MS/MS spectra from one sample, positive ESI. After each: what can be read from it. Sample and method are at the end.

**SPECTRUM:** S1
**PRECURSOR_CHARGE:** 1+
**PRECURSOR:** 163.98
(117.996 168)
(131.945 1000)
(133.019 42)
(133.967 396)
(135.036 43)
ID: Likely inorganic or metal-containing ion. This scan alone may not settle the call. RT = 896 s

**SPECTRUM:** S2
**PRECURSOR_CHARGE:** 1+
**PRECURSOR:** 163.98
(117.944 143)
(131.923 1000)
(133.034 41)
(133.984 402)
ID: Likely inorganic or metal-containing ion. RT = 897 s

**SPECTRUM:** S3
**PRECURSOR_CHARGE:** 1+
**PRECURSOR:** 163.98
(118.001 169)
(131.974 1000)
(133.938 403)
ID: Likely inorganic or metal-containing ion. This scan alone may not settle the call. RT = 898 s

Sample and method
Sample origin: Homo sapiens
MS platform: LTQ Orbitrap Velos (Thermo Scientific)
Material: maternal plasma
Dataset: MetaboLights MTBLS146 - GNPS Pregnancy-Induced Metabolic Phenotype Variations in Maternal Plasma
